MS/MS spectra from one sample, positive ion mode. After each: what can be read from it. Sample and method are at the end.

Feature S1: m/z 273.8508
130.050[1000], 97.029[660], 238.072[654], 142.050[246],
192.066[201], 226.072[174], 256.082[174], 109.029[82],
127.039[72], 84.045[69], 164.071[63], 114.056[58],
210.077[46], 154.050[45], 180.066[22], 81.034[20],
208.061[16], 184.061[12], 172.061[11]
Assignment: No formula scored well. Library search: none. tR 159 s.

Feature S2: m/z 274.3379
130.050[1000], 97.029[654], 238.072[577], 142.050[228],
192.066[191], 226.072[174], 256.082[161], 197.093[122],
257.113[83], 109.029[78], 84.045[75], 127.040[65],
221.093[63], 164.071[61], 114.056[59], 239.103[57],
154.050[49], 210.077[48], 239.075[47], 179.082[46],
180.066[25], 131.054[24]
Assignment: No formula scored well. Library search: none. tR 159 s.

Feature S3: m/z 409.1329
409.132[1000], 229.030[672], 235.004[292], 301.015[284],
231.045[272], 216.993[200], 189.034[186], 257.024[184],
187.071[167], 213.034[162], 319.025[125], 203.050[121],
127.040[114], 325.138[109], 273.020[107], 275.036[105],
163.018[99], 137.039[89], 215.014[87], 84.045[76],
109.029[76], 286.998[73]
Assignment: Fragments with one fitting formula: 127.040 C6H7O3+, 109.029 C6H5O2+, 84.045 C4H6NO+. No formula scored well. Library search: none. tR 159 s.

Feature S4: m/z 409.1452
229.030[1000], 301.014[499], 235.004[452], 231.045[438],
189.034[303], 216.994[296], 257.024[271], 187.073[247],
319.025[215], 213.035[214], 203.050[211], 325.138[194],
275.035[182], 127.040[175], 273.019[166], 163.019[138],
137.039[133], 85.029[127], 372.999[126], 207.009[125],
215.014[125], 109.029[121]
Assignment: Fragments with one fitting formula: 127.040 C6H7O3+, 109.029 C6H5O2+, 85.029 C4H5O2+. No formula scored well. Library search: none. tR 159 s.

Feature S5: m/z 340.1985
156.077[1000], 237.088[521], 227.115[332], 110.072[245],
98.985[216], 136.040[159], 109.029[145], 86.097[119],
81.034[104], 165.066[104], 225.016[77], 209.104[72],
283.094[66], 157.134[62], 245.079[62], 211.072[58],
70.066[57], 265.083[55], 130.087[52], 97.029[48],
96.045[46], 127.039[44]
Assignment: [M+H]+ of C15H25N5O4; a weak lead is CCC(C)C(N)C(=O)NC(C)C(=O)NC(Cc1cnc[nH]1)C(=O)O or something close to it. tR 159 s.
Peaks:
70.066 = C4H8N+
81.034 = C5H5O+
86.097 = C5H12N+
96.045 = C5H6NO+
97.029 = C5H5O2+
109.029 = C6H5O2+
110.072 = C5H8N3+
127.039 = C6H7O3+
130.087 = C6H12NO2+
136.040 = C7H6NO2+
156.077 = C6H10N3O2+
157.134 = C8H17N2O+
165.066 = C8H9N2O2+
209.104 = C9H13N4O2+
211.072 = C9H11N2O4+
227.115 = C9H15N4O3+
237.088 = C11H13N2O4+

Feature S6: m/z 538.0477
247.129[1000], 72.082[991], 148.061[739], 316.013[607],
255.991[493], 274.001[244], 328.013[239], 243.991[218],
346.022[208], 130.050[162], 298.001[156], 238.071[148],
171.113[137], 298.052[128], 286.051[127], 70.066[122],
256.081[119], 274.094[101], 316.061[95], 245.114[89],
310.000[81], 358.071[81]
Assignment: Fragments with one fitting formula: 130.050 C5H8NO3+, 72.082 C4H10N+, 70.066 C4H8N+. No formula scored well. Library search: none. tR 159 s.

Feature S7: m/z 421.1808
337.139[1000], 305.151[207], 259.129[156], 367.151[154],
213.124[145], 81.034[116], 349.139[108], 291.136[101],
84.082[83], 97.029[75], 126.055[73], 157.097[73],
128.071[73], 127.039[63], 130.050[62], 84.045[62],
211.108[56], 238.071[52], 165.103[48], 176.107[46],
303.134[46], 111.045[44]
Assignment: Ion C17H29N2O10+, likely [M+H]+ of C17H28N2O10; structure open. tR 160 s.
Peaks:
81.034 = C5H5O+
84.045 = C4H6NO+
84.082 = C5H10N+
97.029 = C5H5O2+
111.045 = C6H7O2+
126.055 = C6H8NO2+
127.039 = C6H7O3+
128.071 = C6H10NO2+
130.050 = C5H8NO3+
157.097 = C7H13N2O2+
165.103 = C9H13N2O+
211.108 = C10H15N2O3+
213.124 = C10H17N2O3+
291.136 = C15H19N2O4+
303.134 = C16H19N2O4+
305.151 = C16H21N2O4+
349.139 = C14H23NO9+•
367.151 = C17H23N2O7+ (3 H2O lost)

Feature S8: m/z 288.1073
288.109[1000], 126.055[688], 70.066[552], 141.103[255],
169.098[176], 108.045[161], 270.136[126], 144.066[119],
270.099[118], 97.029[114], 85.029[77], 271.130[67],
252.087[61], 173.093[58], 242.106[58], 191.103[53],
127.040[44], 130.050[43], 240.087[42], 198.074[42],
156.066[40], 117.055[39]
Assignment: Ion C12H18NO7+, likely [M+H]+ of C12H17NO7; structure open. A better scan would help confirm this. tR 160 s.
Peaks:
70.066 = C4H8N+
85.029 = C4H5O2+
97.029 = C5H5O2+
108.045 = C6H6NO+
117.055 = C5H9O3+
126.055 = C6H8NO2+
127.040 = C6H7O3+
130.050 = C5H8NO3+
144.066 = C6H10NO3+
156.066 = C7H10NO3+
252.087 = C12H14NO5+ (2 H2O lost)
270.099 = C12H16NO6+ (H2O lost)
288.109 = C12H18NO7+ (precursor)

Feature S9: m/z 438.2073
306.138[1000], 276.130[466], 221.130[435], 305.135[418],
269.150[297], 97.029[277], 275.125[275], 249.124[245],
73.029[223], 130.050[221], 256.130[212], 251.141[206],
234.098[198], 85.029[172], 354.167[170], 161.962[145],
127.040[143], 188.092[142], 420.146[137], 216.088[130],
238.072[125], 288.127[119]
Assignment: Tentative composition C17H32N3O10+. Another ion of the same compound would help confirm this. tR 160 s.
Peaks:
73.029 = C3H5O2+
85.029 = C4H5O2+
97.029 = C5H5O2+
127.040 = C6H7O3+
130.050 = C5H8NO3+
188.092 = C8H14NO4+
216.088 = C9H14NO5+
221.130 = C12H17N2O2+
234.098 = C9H16NO6+
238.072 = C11H12NO5+
256.130 = C11H18N3O4+
269.150 = C13H21N2O4+
275.125 = C11H19N2O6+
305.135 = C12H21N2O7+
354.167 = C16H24N3O6+ (CH8O4 lost)

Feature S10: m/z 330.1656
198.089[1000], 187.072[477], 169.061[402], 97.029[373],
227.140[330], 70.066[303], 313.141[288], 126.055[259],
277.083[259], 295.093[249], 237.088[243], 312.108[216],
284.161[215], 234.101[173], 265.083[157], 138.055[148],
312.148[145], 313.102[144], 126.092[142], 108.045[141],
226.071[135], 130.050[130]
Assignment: Precursor loses NH3 to 313.141, CH2O2 to 284.161. Fragments with one fitting formula: 169.061 C7H9N2O3+, 138.055 C7H8NO2+, 130.050 C5H8NO3+, 126.092 C7H12NO+, 126.055 C6H8NO2+, 108.045 C6H6NO+, 97.029 C5H5O2+, 70.066 C4H8N+. Possible markers: 70.066 (proline immonium). No formula scored well. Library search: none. tR 160 s.

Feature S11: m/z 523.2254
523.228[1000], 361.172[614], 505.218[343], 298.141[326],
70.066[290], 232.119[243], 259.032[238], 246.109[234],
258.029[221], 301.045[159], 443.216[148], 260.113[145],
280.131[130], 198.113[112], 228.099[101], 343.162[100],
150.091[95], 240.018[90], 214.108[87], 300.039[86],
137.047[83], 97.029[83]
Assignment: Precursor loses H2O to 505.218. Fragments with one fitting formula: 97.029 C5H5O2+, 70.066 C4H8N+. Possible markers: 70.066 (proline immonium). Ranked ion formulas (unconfirmed): C20H35N4O12+ (score 0.09, explains 91%). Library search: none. tR 160 s.

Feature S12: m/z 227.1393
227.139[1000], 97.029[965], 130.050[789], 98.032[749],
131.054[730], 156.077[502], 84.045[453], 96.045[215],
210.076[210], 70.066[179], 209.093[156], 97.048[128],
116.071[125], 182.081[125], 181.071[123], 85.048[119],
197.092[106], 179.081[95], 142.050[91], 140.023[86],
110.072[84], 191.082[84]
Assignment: Tentative composition C11H19N2O3+. The call may need more than this one scan. tR 160 s.
Peaks:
70.066 = C4H8N+
84.045 = C4H6NO+
96.045 = C5H6NO+
97.029 = C5H5O2+
116.071 = C5H10NO2+
130.050 = C5H8NO3+ (C6H11N lost)
142.050 = C6H8NO3+ (C5H11N lost)
182.081 = C9H12NO3+ (C2H7N lost)
197.092 = C9H13N2O3+ (C2H6 lost)
227.139 = C11H19N2O3+ (precursor)

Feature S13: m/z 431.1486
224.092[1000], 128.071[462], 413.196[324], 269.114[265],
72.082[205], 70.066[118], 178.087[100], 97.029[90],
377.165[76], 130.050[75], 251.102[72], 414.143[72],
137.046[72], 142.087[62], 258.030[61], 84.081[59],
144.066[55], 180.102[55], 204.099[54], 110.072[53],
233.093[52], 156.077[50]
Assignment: Fragments with one fitting formula: 144.066 C6H10NO3+, 142.087 C7H12NO2+, 137.046 C5H5N4O+, 130.050 C5H8NO3+, 128.071 C6H10NO2+, 110.072 C5H8N3+, 97.029 C5H5O2+, 84.081 C5H10N+, 72.082 C4H10N+, 70.066 C4H8N+. No formula scored well. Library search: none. tR 160 s.

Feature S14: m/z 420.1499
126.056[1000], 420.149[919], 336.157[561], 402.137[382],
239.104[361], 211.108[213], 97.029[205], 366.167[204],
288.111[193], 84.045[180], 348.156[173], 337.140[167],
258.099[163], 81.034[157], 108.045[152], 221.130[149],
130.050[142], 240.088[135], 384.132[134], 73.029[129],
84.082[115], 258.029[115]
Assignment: Precursor loses 2 H2O to 384.132, C6H10O5 to 258.099, C6H12O6 to 240.088. Fragments with one fitting formula: 130.050 C5H8NO3+, 126.056 C6H8NO2+, 108.045 C6H6NO+, 97.029 C5H5O2+, 84.082 C5H10N+, 84.045 C4H6NO+, 81.034 C5H5O+, 73.029 C3H5O2+. Possible markers: 84.045 (glutamate or glutamine fragment). No formula scored well. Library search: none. tR 160 s.

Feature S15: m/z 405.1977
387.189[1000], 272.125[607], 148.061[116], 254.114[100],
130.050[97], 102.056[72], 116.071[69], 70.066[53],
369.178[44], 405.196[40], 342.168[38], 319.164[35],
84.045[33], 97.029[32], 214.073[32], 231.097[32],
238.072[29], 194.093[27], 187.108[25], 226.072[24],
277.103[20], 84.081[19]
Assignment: Ion C16H29N4O8+, likely [M+H]+ of C16H28N4O8; structure open. tR 161 s.
Peaks:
70.066 = C4H8N+
102.056 = C4H8NO2+
116.071 = C5H10NO2+
130.050 = C5H8NO3+
148.061 = C5H10NO4+
254.114 = C11H16N3O4+
272.125 = C11H18N3O5+
369.178 = C16H25N4O6+ (2 H2O lost)
387.189 = C16H27N4O7+ (H2O lost)
405.196 = C16H29N4O8+ (precursor)

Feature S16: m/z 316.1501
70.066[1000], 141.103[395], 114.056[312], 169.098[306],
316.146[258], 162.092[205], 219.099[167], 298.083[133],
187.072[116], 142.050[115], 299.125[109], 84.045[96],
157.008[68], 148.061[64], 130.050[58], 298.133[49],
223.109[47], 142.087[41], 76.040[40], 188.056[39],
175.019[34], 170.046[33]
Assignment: [M+H]+ of C13H21N3O6; a weak lead is Pro-Ala-Glu, CC(NC(=O)C1CCCN1)C(=O)NC(CCC(=O)O)C(=O)O or something close to it. tR 161 s.
Peaks:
70.066 = C4H8N+
76.040 = C2H6NO2+
84.045 = C4H6NO+
114.056 = C5H8NO2+
130.050 = C5H8NO3+
141.103 = C7H13N2O+
142.050 = C6H8NO3+
142.087 = C7H12NO2+
148.061 = C5H10NO4+
162.092 = C10H12NO+
169.098 = C8H13N2O2+
187.072 = C7H11N2O4+
219.099 = C8H15N2O5+ (C5H7NO lost)
223.109 = C11H15N2O3+ (C2H7NO3 lost)
299.125 = C13H19N2O6+ (NH3 lost)
Candidates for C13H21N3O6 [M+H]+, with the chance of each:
Pro-Ala-Glu, CC(NC(=O)C1CCCN1)C(=O)NC(CCC(=O)O)C(=O)O: 0.16
something else: 0.84

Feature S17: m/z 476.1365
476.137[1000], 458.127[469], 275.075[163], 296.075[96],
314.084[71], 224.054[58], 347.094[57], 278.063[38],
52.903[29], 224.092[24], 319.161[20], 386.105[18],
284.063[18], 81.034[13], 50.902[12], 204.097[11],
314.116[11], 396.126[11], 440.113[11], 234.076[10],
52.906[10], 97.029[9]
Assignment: Ion C17H27NNaO13+, likely [M+Na]+ of C17H27NO13; structure open. tR 161 s.
Peaks:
224.054 = C8H11NNaO5+
224.092 = C11H14NO4+
275.075 = C9H16NaO8+
296.075 = C11H15NNaO7+
458.127 = C17H25NNaO12+ (H2O lost)
476.137 = C17H27NNaO13+ (precursor)

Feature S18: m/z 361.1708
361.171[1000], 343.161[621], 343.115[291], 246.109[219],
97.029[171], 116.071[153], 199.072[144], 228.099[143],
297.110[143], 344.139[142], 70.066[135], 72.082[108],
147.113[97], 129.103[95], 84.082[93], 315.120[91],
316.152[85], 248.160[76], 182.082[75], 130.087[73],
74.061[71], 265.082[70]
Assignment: Precursor loses H2O to 343.161, CH3NO to 316.152. Fragments with one fitting formula: 147.113 C6H15N2O2+, 130.087 C6H12NO2+, 129.103 C6H13N2O+, 116.071 C5H10NO2+, 97.029 C5H5O2+, 84.082 C5H10N+, 72.082 C4H10N+, 70.066 C4H8N+. Possible markers: 84.082 (lysine or pipecolate immonium), 70.066 (proline immonium). No formula scored well. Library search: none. tR 161 s.

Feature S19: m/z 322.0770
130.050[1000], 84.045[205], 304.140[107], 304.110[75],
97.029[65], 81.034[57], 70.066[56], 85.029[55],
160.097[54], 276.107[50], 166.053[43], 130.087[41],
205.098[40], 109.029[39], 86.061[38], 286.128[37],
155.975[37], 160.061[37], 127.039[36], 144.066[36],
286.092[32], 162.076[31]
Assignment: Ranked ion formulas (unconfirmed): C11H16NO10+ (score 0.81, explains 70%). If C11H16NO10+: main product ions: 160.097 C7H14NO3+, 130.087 C6H12NO2+, 130.050 C5H8NO3+, 97.029 C5H5O2+, 85.029 C4H5O2+, 84.045 C4H6NO+, 81.034 C5H5O+, 70.066 C4H8N+. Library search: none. tR 161 s.

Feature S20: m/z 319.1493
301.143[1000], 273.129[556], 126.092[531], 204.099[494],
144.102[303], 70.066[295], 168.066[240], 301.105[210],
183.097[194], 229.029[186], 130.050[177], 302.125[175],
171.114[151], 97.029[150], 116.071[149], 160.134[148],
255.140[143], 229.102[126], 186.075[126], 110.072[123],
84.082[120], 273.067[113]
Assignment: Precursor loses NH3 to 302.125, C8H13NO5 to 116.071. Fragments with one fitting formula: 171.114 C8H15N2O2+, 160.134 C8H18NO2+, 144.102 C7H14NO2+, 130.050 C5H8NO3+, 126.092 C7H12NO+, 116.071 C5H10NO2+, 110.072 C5H8N3+, 97.029 C5H5O2+, 84.082 C5H10N+, 70.066 C4H8N+. Possible markers: 70.066 (proline immonium). No formula scored well. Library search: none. tR 161 s.

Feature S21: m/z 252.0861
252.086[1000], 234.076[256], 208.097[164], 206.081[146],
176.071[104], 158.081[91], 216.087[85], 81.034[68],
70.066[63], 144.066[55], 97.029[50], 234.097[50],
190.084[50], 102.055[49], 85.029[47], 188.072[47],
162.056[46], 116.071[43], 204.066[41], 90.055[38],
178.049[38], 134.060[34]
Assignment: Tentative composition C12H14NO5+. Another ion of the same compound would help confirm this. tR 161 s.
Peaks:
70.066 = C4H8N+
81.034 = C5H5O+
85.029 = C4H5O2+
90.055 = C3H8NO2+
97.029 = C5H5O2+
102.055 = C4H8NO2+
116.071 = C5H10NO2+
134.060 = C8H8NO+
144.066 = C6H10NO3+
162.056 = C9H8NO2+ (C3H6O3 lost)
176.071 = C10H10NO2+ (C2H4O3 lost)
188.072 = C11H10NO2+ (CH2O2 + H2O lost)
204.066 = C11H10NO3+ (CH4O2 lost)
208.097 = C11H14NO3+ (CO2 lost)
234.076 = C12H12NO4+ (H2O lost)
252.086 = C12H14NO5+ (precursor)

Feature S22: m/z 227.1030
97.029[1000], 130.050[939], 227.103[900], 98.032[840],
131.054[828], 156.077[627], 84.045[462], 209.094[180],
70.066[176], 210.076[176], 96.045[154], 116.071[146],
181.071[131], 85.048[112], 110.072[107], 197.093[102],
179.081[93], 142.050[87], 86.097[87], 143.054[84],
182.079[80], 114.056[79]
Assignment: Ion C10H15N2O4+, likely [M+H]+ of C10H14N2O4; structure open. tR 161 s.
Peaks:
70.066 = C4H8N+
84.045 = C4H6NO+
86.097 = C5H12N+
96.045 = C5H6NO+
97.029 = C5H5O2+
114.056 = C5H8NO2+
116.071 = C5H10NO2+
130.050 = C5H8NO3+ (C5H7NO lost)
142.050 = C6H8NO3+ (C4H7NO lost)
197.093 = C9H13N2O3+ (CH2O lost)
209.094 = C10H13N2O3+ (H2O lost)
210.076 = C10H12NO4+ (NH3 lost)
227.103 = C10H15N2O4+ (precursor)

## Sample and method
Source given for the study: cereal vinegar sediment (food)
Instrument: Q Exactive HF-X
Sample metadata: material: cereal vinegar sediment; extract: 80% methanol; method: positive mode, HSS T3, Q Exactive HF-X
Project: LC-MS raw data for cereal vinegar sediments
